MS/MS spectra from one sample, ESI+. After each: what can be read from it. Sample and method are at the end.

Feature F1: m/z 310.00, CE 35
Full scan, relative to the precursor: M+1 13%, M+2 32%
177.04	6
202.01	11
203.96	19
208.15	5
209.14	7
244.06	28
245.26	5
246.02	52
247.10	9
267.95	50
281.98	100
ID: Reads as inorganic or metal-containing ion. A better scan would help confirm this. RT 3.4 min.

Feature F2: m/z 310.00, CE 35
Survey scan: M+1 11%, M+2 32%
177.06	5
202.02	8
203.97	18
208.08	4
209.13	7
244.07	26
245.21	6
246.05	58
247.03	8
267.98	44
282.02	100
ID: Reads as inorganic or metal-containing ion. A better scan would help confirm this. RT 3.1 min.

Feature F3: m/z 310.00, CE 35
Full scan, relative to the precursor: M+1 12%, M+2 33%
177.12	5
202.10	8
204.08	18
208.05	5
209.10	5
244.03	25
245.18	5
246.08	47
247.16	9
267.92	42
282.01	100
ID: Reads as inorganic or metal-containing ion. A better scan would help confirm this. RT 3.0 min.

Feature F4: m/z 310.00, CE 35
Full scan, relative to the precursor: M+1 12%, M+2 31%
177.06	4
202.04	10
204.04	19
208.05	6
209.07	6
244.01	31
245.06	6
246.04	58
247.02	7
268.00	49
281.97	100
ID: Reads as inorganic or metal-containing ion. A better scan would help confirm this. RT 3.5 min.

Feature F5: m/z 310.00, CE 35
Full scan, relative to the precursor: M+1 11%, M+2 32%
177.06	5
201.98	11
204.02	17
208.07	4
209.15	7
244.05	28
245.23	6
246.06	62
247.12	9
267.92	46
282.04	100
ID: Reads as inorganic or metal-containing ion. A better scan would help confirm this. RT 3.5 min.

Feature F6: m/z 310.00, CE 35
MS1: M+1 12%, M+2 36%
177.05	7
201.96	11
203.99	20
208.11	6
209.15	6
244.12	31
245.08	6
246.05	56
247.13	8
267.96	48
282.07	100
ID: Reads as inorganic or metal-containing ion. A better scan would help confirm this. RT 3.4 min.

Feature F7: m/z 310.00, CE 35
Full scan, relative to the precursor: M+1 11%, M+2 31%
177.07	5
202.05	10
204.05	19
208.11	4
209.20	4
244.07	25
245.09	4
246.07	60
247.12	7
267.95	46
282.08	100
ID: Reads as inorganic or metal-containing ion. A better scan would help confirm this. RT 3.1 min.

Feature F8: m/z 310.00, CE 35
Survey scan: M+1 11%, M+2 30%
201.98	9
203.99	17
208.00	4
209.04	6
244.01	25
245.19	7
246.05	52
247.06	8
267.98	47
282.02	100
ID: Reads as inorganic or metal-containing ion. A better scan would help confirm this. RT 3.2 min.

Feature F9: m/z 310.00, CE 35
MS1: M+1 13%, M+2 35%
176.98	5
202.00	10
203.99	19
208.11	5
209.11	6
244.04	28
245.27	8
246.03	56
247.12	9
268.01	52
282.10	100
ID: Reads as inorganic or metal-containing ion. A better scan would help confirm this. RT 3.1 min.

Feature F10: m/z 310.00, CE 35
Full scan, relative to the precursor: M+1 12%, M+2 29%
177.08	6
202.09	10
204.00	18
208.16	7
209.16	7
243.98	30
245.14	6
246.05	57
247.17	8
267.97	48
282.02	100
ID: Reads as inorganic or metal-containing ion. A better scan would help confirm this. RT 3.2 min.

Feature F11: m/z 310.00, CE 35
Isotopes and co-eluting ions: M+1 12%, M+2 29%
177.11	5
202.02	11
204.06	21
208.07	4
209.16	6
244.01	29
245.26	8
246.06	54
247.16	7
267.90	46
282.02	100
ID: Reads as inorganic or metal-containing ion. A better scan would help confirm this. RT 3.2 min.

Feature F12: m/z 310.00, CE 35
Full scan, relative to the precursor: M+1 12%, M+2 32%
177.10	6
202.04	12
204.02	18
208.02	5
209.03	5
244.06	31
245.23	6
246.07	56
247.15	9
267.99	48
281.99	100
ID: Reads as inorganic or metal-containing ion. A better scan would help confirm this. RT 3.3 min.

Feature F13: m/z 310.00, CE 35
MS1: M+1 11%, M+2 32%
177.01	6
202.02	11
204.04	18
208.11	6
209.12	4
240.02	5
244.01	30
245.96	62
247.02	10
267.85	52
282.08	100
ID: Reads as inorganic or metal-containing ion. A better scan would help confirm this. RT 3.3 min.

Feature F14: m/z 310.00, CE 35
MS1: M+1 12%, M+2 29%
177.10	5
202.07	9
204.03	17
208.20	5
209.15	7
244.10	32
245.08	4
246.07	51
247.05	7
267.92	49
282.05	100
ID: Reads as inorganic or metal-containing ion. A better scan would help confirm this. RT 3.4 min.

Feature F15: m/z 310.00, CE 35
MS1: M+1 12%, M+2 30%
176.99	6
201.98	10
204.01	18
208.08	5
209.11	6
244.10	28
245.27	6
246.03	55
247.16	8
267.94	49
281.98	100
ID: Reads as inorganic or metal-containing ion. A better scan would help confirm this. RT 3.0 min.

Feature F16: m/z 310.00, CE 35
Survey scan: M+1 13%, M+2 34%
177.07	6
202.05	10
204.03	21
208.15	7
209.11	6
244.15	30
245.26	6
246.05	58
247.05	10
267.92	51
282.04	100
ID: Reads as inorganic or metal-containing ion. A better scan would help confirm this. RT 3.4 min.

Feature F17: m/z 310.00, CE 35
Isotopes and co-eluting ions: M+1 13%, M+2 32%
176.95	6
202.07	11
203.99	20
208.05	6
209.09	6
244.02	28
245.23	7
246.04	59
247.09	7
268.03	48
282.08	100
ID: Reads as inorganic or metal-containing ion. A better scan would help confirm this. RT 3.2 min.

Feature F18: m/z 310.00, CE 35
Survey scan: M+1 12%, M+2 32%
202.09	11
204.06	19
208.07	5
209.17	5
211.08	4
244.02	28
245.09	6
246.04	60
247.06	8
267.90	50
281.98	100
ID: Reads as inorganic or metal-containing ion. A better scan would help confirm this. RT 3.3 min.

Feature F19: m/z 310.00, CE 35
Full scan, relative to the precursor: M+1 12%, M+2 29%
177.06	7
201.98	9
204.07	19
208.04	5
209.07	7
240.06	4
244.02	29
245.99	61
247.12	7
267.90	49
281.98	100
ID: Reads as inorganic or metal-containing ion. A better scan would help confirm this. RT 3.3 min.

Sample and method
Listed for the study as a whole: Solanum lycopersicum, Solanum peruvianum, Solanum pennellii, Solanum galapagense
Mass spectrometer: LTQ-FT (Thermo Fisher Scientific)
Run details: organism: Solanum lycopersicum; cultivar: Micro-Tom; tissue: fruit
Dataset: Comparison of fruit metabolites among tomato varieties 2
